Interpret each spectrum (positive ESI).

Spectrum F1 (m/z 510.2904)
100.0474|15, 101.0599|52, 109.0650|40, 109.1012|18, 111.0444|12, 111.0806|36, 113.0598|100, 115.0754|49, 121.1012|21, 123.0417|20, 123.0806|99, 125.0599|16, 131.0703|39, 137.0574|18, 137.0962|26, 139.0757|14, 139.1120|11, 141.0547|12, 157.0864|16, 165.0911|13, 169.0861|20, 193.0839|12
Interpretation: Ion formula probably C23H44NO11+. Another ion of the same compound would help confirm this. Observed at 6.6 min.
Fragment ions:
m/z 101.0599 C5H9O2+
m/z 109.0650 C7H9O+
m/z 109.1012 C8H13+
m/z 111.0444 C6H7O2+
m/z 111.0806 C7H11O+
m/z 113.0598 C6H9O2+
m/z 115.0754 C6H11O2+
m/z 121.1012 C9H13+
m/z 123.0806 C8H11O+
m/z 125.0599 C7H9O2+
m/z 131.0703 C6H11O3+
m/z 137.0962 C9H13O+
m/z 139.0757 C8H11O2+
m/z 139.1120 C9H15O+
m/z 141.0547 C7H9O3+
m/z 157.0864 C8H13O3+
m/z 165.0911 C10H13O2+
m/z 169.0861 C9H13O3+

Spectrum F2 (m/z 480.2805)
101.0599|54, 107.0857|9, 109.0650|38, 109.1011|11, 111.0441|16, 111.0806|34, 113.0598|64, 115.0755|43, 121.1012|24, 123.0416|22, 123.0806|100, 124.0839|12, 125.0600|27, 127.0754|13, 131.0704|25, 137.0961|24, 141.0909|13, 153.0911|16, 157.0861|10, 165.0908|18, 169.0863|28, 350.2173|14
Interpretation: Candidate ion formulas, none certain: C22H42NO10+, score 0.86. If right, neutral C22H38O10, [M+NH4]+. If C22H42NO10+: fragments: 350.2173 C16H32NO7+, 169.0863 C9H13O3+, 165.0908 C10H13O2+, 157.0861 C8H13O3+, 153.0911 C9H13O2+, 141.0909 C8H13O2+, 137.0961 C9H13O+, 131.0704 C6H11O3+, 127.0754 C7H11O2+, 125.0600 C7H9O2+, 123.0806 C8H11O+, 121.1012 C9H13+, 115.0755 C6H11O2+, 113.0598 C6H9O2+, 111.0806 C7H11O+, 111.0441 C6H7O2+, 109.1011 C8H13+, 109.0650 C7H9O+, 107.0857 C8H11+, 101.0599 C5H9O2+. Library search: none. Observed at 6.7 min.

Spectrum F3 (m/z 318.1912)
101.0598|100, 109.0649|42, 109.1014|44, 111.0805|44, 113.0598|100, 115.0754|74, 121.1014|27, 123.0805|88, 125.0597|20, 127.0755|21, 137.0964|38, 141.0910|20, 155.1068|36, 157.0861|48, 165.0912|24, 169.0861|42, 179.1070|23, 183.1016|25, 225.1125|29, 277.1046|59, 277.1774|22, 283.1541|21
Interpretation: Ion C15H28NO6+, likely [M+NH4]+ of C15H24O6; structure open. Observed at 6.6 min.
Fragment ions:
m/z 101.0598 C5H9O2+
m/z 109.0649 C7H9O+
m/z 109.1014 C8H13+
m/z 111.0805 C7H11O+
m/z 113.0598 C6H9O2+
m/z 115.0754 C6H11O2+
m/z 121.1014 C9H13+
m/z 123.0805 C8H11O+
m/z 125.0597 C7H9O2+
m/z 127.0755 C7H11O2+
m/z 137.0964 C9H13O+
m/z 141.0910 C8H13O2+
m/z 155.1068 C9H15O2+
m/z 157.0861 C8H13O3+
m/z 165.0912 C10H13O2+
m/z 169.0861 C9H13O3+
m/z 183.1016 C10H15O3+
m/z 225.1125 C12H17O4+ (loss of C3H11NO2)
m/z 283.1541 C15H23O5+ (loss of H2O + NH3)

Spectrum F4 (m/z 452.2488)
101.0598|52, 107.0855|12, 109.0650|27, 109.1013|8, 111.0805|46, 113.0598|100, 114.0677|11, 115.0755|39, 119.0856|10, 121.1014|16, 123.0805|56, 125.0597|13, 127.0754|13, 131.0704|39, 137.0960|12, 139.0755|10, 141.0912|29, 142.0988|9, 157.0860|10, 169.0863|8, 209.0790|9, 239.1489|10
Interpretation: Ion formula probably C20H38NO10+. Observed at 6.6 min.
Fragment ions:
m/z 101.0598 C5H9O2+
m/z 107.0855 C8H11+
m/z 109.0650 C7H9O+
m/z 109.1013 C8H13+
m/z 111.0805 C7H11O+
m/z 113.0598 C6H9O2+
m/z 115.0755 C6H11O2+
m/z 119.0856 C9H11+
m/z 121.1014 C9H13+
m/z 123.0805 C8H11O+
m/z 125.0597 C7H9O2+
m/z 127.0754 C7H11O2+
m/z 131.0704 C6H11O3+
m/z 137.0960 C9H13O+
m/z 139.0755 C8H11O2+
m/z 141.0912 C8H13O2+
m/z 157.0860 C8H13O3+
m/z 169.0863 C9H13O3+
m/z 239.1489 C10H23O6+

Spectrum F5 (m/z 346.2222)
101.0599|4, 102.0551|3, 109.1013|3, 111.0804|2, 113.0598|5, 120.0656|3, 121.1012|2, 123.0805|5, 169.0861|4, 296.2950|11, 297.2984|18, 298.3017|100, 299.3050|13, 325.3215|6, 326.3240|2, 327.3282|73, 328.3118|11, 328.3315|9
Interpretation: Ion formula probably C17H32NO6+. This spectrum alone may not be enough to confirm it. Much of the strong signal is not assigned to this ion. Observed at 6.8 min.

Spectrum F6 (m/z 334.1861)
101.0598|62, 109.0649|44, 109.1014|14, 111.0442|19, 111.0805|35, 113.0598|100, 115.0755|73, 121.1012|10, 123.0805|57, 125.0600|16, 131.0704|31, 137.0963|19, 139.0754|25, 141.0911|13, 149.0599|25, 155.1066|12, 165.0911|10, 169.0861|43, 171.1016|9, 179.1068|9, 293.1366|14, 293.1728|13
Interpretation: Ion C15H28NO7+, likely [M+NH4]+ of C15H24O7; structure open. Observed at 6.6 min.
Fragment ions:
m/z 101.0598 C5H9O2+
m/z 109.0649 C7H9O+
m/z 109.1014 C8H13+
m/z 111.0442 C6H7O2+
m/z 111.0805 C7H11O+
m/z 113.0598 C6H9O2+
m/z 115.0755 C6H11O2+
m/z 121.1012 C9H13+
m/z 123.0805 C8H11O+
m/z 125.0600 C7H9O2+
m/z 131.0704 C6H11O3+
m/z 137.0963 C9H13O+
m/z 139.0754 C8H11O2+
m/z 141.0911 C8H13O2+
m/z 149.0599 C9H9O2+
m/z 155.1066 C9H15O2+
m/z 165.0911 C10H13O2+
m/z 169.0861 C9H13O3+
m/z 171.1016 C9H15O3+
m/z 179.1068 C11H15O2+

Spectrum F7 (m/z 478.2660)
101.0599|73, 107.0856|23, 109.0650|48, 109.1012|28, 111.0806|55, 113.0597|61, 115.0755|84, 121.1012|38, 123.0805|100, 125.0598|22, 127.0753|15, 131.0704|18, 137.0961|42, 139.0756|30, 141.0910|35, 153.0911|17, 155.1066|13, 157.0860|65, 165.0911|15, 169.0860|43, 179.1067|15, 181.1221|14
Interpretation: Fragments with one fitting formula: 157.0860 C8H13O3+, 155.1066 C9H15O2+, 141.0910 C8H13O2+, 137.0961 C9H13O+, 131.0704 C6H11O3+, 127.0753 C7H11O2+, 125.0598 C7H9O2+, 123.0805 C8H11O+, 121.1012 C9H13+, 115.0755 C6H11O2+, 113.0597 C6H9O2+, 111.0806 C7H11O+, 109.1012 C8H13+, 109.0650 C7H9O+, 107.0856 C8H11+, 101.0599 C5H9O2+. Candidate ion formulas, none certain: C22H40NO10+, score 0.41; C23H44NO5S2+, score 0.14. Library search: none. Observed at 6.8 min.

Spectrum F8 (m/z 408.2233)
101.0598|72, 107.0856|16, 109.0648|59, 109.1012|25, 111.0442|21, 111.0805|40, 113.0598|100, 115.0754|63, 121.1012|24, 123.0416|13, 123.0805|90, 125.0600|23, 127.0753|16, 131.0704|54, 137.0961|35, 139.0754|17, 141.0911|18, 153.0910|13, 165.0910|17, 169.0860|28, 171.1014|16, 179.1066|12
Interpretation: Ion C18H34NO9+, likely [M+NH4]+ of C18H30O9; structure open. Observed at 7.1 min.
Fragment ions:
m/z 101.0598 C5H9O2+
m/z 107.0856 C8H11+
m/z 109.0648 C7H9O+
m/z 109.1012 C8H13+
m/z 111.0442 C6H7O2+
m/z 111.0805 C7H11O+
m/z 113.0598 C6H9O2+
m/z 115.0754 C6H11O2+
m/z 121.1012 C9H13+
m/z 123.0805 C8H11O+
m/z 125.0600 C7H9O2+
m/z 127.0753 C7H11O2+
m/z 131.0704 C6H11O3+
m/z 137.0961 C9H13O+
m/z 139.0754 C8H11O2+
m/z 141.0911 C8H13O2+
m/z 153.0910 C9H13O2+
m/z 165.0910 C10H13O2+
m/z 169.0860 C9H13O3+
m/z 171.1014 C9H15O3+
m/z 179.1066 C11H15O2+

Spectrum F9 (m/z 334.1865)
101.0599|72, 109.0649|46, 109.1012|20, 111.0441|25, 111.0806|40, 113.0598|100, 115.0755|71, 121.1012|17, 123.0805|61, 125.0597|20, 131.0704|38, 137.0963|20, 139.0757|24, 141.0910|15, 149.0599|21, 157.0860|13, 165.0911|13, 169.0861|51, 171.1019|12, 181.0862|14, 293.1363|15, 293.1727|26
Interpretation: Ion C15H28NO7+, likely [M+NH4]+ of C15H24O7; structure open. Observed at 7.0 min.
Fragment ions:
m/z 101.0599 C5H9O2+
m/z 109.0649 C7H9O+
m/z 109.1012 C8H13+
m/z 111.0441 C6H7O2+
m/z 111.0806 C7H11O+
m/z 113.0598 C6H9O2+
m/z 115.0755 C6H11O2+
m/z 121.1012 C9H13+
m/z 123.0805 C8H11O+
m/z 125.0597 C7H9O2+
m/z 131.0704 C6H11O3+
m/z 137.0963 C9H13O+
m/z 139.0757 C8H11O2+
m/z 141.0910 C8H13O2+
m/z 149.0599 C9H9O2+
m/z 157.0860 C8H13O3+
m/z 165.0911 C10H13O2+
m/z 169.0861 C9H13O3+
m/z 171.1019 C9H15O3+
m/z 181.0862 C10H13O3+

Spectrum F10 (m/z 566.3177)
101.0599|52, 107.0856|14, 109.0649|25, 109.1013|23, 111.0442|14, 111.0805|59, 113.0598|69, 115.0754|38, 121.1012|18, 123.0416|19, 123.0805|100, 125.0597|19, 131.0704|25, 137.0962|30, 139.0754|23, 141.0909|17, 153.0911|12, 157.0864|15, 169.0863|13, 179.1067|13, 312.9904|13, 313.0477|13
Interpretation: Ion C26H48NO12+, likely [M+NH4]+ of C26H44O12; structure open. Observed at 7.3 min.
Fragment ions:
m/z 101.0599 C5H9O2+
m/z 107.0856 C8H11+
m/z 109.0649 C7H9O+
m/z 109.1013 C8H13+
m/z 111.0442 C6H7O2+
m/z 111.0805 C7H11O+
m/z 113.0598 C6H9O2+
m/z 115.0754 C6H11O2+
m/z 121.1012 C9H13+
m/z 123.0805 C8H11O+
m/z 125.0597 C7H9O2+
m/z 131.0704 C6H11O3+
m/z 137.0962 C9H13O+
m/z 139.0754 C8H11O2+
m/z 141.0909 C8H13O2+
m/z 153.0911 C9H13O2+
m/z 157.0864 C8H13O3+
m/z 169.0863 C9H13O3+
m/z 179.1067 C11H15O2+

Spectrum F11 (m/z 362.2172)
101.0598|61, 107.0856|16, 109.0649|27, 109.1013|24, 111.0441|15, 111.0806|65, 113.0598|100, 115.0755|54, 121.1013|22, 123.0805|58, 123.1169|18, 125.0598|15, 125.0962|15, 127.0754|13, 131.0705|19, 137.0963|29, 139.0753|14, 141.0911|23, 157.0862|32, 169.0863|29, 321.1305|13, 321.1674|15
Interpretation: Ion C17H32NO7+, likely [M+NH4]+ of C17H28O7; structure open. Observed at 6.9 min.
Fragment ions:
m/z 101.0598 C5H9O2+
m/z 107.0856 C8H11+
m/z 109.0649 C7H9O+
m/z 109.1013 C8H13+
m/z 111.0441 C6H7O2+
m/z 111.0806 C7H11O+
m/z 113.0598 C6H9O2+
m/z 115.0755 C6H11O2+
m/z 121.1013 C9H13+
m/z 123.0805 C8H11O+
m/z 123.1169 C9H15+
m/z 125.0598 C7H9O2+
m/z 125.0962 C8H13O+
m/z 127.0754 C7H11O2+
m/z 131.0705 C6H11O3+
m/z 137.0963 C9H13O+
m/z 139.0753 C8H11O2+
m/z 141.0911 C8H13O2+
m/z 157.0862 C8H13O3+
m/z 169.0863 C9H13O3+

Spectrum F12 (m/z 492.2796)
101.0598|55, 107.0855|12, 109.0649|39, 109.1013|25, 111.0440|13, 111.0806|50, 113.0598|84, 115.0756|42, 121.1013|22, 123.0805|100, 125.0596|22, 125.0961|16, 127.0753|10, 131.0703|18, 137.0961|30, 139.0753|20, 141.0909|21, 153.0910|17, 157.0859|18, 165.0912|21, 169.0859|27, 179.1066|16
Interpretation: Ion C23H42NO10+, likely [M+NH4]+ of C23H38O10; structure open. Observed at 6.9 min.
Fragment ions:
m/z 101.0598 C5H9O2+
m/z 107.0855 C8H11+
m/z 109.0649 C7H9O+
m/z 109.1013 C8H13+
m/z 111.0440 C6H7O2+
m/z 111.0806 C7H11O+
m/z 113.0598 C6H9O2+
m/z 115.0756 C6H11O2+
m/z 121.1013 C9H13+
m/z 123.0805 C8H11O+
m/z 125.0596 C7H9O2+
m/z 125.0961 C8H13O+
m/z 127.0753 C7H11O2+
m/z 131.0703 C6H11O3+
m/z 137.0961 C9H13O+
m/z 139.0753 C8H11O2+
m/z 141.0909 C8H13O2+
m/z 153.0910 C9H13O2+
m/z 157.0859 C8H13O3+
m/z 165.0912 C10H13O2+
m/z 169.0859 C9H13O3+
m/z 179.1066 C11H15O2+

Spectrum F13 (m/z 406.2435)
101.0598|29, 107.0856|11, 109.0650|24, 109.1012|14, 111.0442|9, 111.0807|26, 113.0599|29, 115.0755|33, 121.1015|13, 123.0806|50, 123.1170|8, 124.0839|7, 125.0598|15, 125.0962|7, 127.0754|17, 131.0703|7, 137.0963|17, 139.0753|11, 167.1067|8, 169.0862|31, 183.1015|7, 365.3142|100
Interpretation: Ion C19H36NO8+, likely [M+NH4]+ of C19H32O8; structure open. A better scan would help confirm this. Observed at 6.9 min.
Fragment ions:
m/z 101.0598 C5H9O2+
m/z 107.0856 C8H11+
m/z 109.0650 C7H9O+
m/z 109.1012 C8H13+
m/z 111.0442 C6H7O2+
m/z 111.0807 C7H11O+
m/z 113.0599 C6H9O2+
m/z 115.0755 C6H11O2+
m/z 121.1015 C9H13+
m/z 123.0806 C8H11O+
m/z 123.1170 C9H15+
m/z 125.0598 C7H9O2+
m/z 125.0962 C8H13O+
m/z 127.0754 C7H11O2+
m/z 131.0703 C6H11O3+
m/z 137.0963 C9H13O+
m/z 139.0753 C8H11O2+
m/z 167.1067 C10H15O2+
m/z 169.0862 C9H13O3+
m/z 183.1015 C10H15O3+

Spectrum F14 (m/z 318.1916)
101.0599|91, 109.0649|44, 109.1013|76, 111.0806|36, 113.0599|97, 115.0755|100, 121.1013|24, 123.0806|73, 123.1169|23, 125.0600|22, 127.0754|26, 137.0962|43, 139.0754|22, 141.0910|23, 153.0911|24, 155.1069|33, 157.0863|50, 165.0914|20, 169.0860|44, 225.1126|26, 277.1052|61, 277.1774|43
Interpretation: Ion C15H28NO6+, likely [M+NH4]+ of C15H24O6; structure open. Observed at 7.0 min.
Fragment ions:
m/z 101.0599 C5H9O2+
m/z 109.0649 C7H9O+
m/z 109.1013 C8H13+
m/z 111.0806 C7H11O+
m/z 113.0599 C6H9O2+
m/z 115.0755 C6H11O2+
m/z 121.1013 C9H13+
m/z 123.0806 C8H11O+
m/z 123.1169 C9H15+
m/z 125.0600 C7H9O2+
m/z 127.0754 C7H11O2+
m/z 137.0962 C9H13O+
m/z 139.0754 C8H11O2+
m/z 141.0910 C8H13O2+
m/z 153.0911 C9H13O2+
m/z 155.1069 C9H15O2+
m/z 157.0863 C8H13O3+
m/z 165.0914 C10H13O2+
m/z 169.0860 C9H13O3+
m/z 225.1126 C12H17O4+ (loss of C3H11NO2)

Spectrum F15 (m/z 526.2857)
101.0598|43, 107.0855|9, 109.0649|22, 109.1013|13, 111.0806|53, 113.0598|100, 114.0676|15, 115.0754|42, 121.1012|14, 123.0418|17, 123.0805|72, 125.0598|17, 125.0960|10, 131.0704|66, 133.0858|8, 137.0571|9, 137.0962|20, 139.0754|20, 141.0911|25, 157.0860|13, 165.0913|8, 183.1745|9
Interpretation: Candidate ion formulas, none certain: C23H44NO12+, score 0.77. If right, neutral C23H40O12, [M+NH4]+. If C23H44NO12+: main product ions: 183.1745 C12H23O+, 165.0913 C10H13O2+, 157.0860 C8H13O3+, 141.0911 C8H13O2+, 139.0754 C8H11O2+, 137.0962 C9H13O+, 133.0858 C6H13O3+, 131.0704 C6H11O3+, 125.0960 C8H13O+, 125.0598 C7H9O2+, 123.0805 C8H11O+, 121.1012 C9H13+, 115.0754 C6H11O2+, 113.0598 C6H9O2+, 111.0806 C7H11O+, 109.1013 C8H13+, 109.0649 C7H9O+, 107.0855 C8H11+, 101.0598 C5H9O2+. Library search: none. Observed at 6.5 min.

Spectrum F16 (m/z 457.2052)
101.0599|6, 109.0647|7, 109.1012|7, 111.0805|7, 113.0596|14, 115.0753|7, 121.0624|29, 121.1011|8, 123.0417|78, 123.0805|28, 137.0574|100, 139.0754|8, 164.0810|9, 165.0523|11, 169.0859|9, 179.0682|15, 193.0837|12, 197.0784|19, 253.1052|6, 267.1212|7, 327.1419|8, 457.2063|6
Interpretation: Ion C20H34NaO10+, likely [M+Na]+ of C20H34O10; structure open. Observed at 6.5 min.
Fragment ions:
m/z 101.0599 C5H9O2+
m/z 109.0647 C7H9O+
m/z 109.1012 C8H13+
m/z 111.0805 C7H11O+
m/z 113.0596 C6H9O2+
m/z 115.0753 C6H11O2+
m/z 121.0624 C6H10NaO+
m/z 121.1011 C9H13+
m/z 123.0417 C5H8NaO2+
m/z 123.0805 C8H11O+
m/z 137.0574 C6H10NaO2+
m/z 139.0754 C8H11O2+
m/z 165.0523 C7H10NaO3+
m/z 169.0859 C9H13O3+
m/z 179.0682 C8H12NaO3+
m/z 193.0837 C9H14NaO3+
m/z 197.0784 C8H14NaO4+
m/z 253.1052 C11H18NaO5+
m/z 267.1212 C12H20NaO5+
m/z 327.1419 C14H24NaO7+
m/z 457.2063 precursor

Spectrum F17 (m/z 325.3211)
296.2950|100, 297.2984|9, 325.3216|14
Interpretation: Ion formula probably C20H41N2O+. Observed at 6.8 min.
Fragment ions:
m/z 296.2950 C19H38NO+ (loss of CH3N)
m/z 325.3216 precursor

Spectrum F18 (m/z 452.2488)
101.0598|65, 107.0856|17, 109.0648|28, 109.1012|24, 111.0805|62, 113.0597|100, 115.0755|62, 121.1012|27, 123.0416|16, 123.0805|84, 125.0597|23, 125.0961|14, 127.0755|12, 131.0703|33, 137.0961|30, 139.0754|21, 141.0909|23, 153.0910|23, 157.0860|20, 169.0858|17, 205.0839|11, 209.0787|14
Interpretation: Ion formula probably C20H38NO10+. Observed at 7.1 min.
Fragment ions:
m/z 101.0598 C5H9O2+
m/z 107.0856 C8H11+
m/z 109.0648 C7H9O+
m/z 109.1012 C8H13+
m/z 111.0805 C7H11O+
m/z 113.0597 C6H9O2+
m/z 115.0755 C6H11O2+
m/z 121.1012 C9H13+
m/z 123.0805 C8H11O+
m/z 125.0597 C7H9O2+
m/z 125.0961 C8H13O+
m/z 127.0755 C7H11O2+
m/z 131.0703 C6H11O3+
m/z 137.0961 C9H13O+
m/z 139.0754 C8H11O2+
m/z 141.0909 C8H13O2+
m/z 153.0910 C9H13O2+
m/z 157.0860 C8H13O3+
m/z 169.0858 C9H13O3+

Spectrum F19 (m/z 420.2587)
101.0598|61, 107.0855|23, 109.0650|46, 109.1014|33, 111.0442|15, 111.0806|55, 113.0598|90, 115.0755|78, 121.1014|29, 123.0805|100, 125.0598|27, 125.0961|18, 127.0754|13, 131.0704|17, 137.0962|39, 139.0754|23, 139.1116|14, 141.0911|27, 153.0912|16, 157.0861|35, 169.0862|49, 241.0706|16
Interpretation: Ion C20H38NO8+, likely [M+NH4]+ of C20H34O8; structure open. Observed at 6.8 min.
Fragment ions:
m/z 101.0598 C5H9O2+
m/z 107.0855 C8H11+
m/z 109.0650 C7H9O+
m/z 109.1014 C8H13+
m/z 111.0442 C6H7O2+
m/z 111.0806 C7H11O+
m/z 113.0598 C6H9O2+
m/z 115.0755 C6H11O2+
m/z 121.1014 C9H13+
m/z 123.0805 C8H11O+
m/z 125.0598 C7H9O2+
m/z 125.0961 C8H13O+
m/z 127.0754 C7H11O2+
m/z 131.0704 C6H11O3+
m/z 137.0962 C9H13O+
m/z 139.0754 C8H11O2+
m/z 139.1116 C9H15O+
m/z 141.0911 C8H13O2+
m/z 153.0912 C9H13O2+
m/z 157.0861 C8H13O3+
m/z 169.0862 C9H13O3+

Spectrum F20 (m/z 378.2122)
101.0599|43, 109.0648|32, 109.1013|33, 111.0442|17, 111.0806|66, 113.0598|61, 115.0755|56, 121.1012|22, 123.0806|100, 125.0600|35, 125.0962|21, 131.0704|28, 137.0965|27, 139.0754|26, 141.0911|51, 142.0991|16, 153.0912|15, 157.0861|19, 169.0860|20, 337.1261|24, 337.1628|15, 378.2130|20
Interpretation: Ion formula probably C17H32NO8+. Observed at 7.4 min.
Fragment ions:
m/z 101.0599 C5H9O2+
m/z 109.0648 C7H9O+
m/z 109.1013 C8H13+
m/z 111.0442 C6H7O2+
m/z 111.0806 C7H11O+
m/z 113.0598 C6H9O2+
m/z 115.0755 C6H11O2+
m/z 121.1012 C9H13+
m/z 123.0806 C8H11O+
m/z 125.0600 C7H9O2+
m/z 125.0962 C8H13O+
m/z 131.0704 C6H11O3+
m/z 137.0965 C9H13O+
m/z 139.0754 C8H11O2+
m/z 141.0911 C8H13O2+
m/z 153.0912 C9H13O2+
m/z 157.0861 C8H13O3+
m/z 169.0860 C9H13O3+
m/z 378.2130 precursor

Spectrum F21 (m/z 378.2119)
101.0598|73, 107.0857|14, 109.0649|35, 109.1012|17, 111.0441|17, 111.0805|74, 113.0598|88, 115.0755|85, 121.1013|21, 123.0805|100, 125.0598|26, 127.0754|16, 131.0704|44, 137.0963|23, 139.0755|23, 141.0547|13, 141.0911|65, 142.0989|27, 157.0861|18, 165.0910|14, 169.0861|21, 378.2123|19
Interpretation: Ion formula probably C17H32NO8+. Observed at 6.8 min.
Fragment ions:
m/z 101.0598 C5H9O2+
m/z 107.0857 C8H11+
m/z 109.0649 C7H9O+
m/z 109.1012 C8H13+
m/z 111.0441 C6H7O2+
m/z 111.0805 C7H11O+
m/z 113.0598 C6H9O2+
m/z 115.0755 C6H11O2+
m/z 121.1013 C9H13+
m/z 123.0805 C8H11O+
m/z 125.0598 C7H9O2+
m/z 127.0754 C7H11O2+
m/z 131.0704 C6H11O3+
m/z 137.0963 C9H13O+
m/z 139.0755 C8H11O2+
m/z 141.0547 C7H9O3+
m/z 141.0911 C8H13O2+
m/z 157.0861 C8H13O3+
m/z 165.0910 C10H13O2+
m/z 169.0861 C9H13O3+
m/z 378.2123 precursor

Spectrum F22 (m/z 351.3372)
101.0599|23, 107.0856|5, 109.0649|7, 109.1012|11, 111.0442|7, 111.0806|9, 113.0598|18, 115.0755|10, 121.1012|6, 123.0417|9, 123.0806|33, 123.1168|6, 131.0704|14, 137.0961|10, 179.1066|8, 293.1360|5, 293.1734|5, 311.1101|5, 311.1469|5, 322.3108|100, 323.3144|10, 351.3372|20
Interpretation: Tentatively the lipid FA 19:2 amide of 1,3-diaminopropane (C22H42N2O, [M+H]+). Observed at 7.0 min.
Fragment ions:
m/z 107.0856 C8H11+
m/z 109.0649 C7H9O+
m/z 109.1012 C8H13+
m/z 111.0806 C7H11O+
m/z 121.1012 C9H13+
m/z 123.0806 C8H11O+
m/z 123.1168 C9H15+
m/z 137.0961 C9H13O+
m/z 322.3108 C21H40NO+ (loss of CH3N)
m/z 351.3372 precursor

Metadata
Sample origin: Paraburkholderia sp. GV073
MS platform: Q Exactive
Strain: Paraburkholderia sp. GV073
Method: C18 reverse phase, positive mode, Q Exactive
Material: culture supernatant
Medium: R2A
Extract: methanol-water (1:1)
Data set: Populus trees 153 microbial isolates
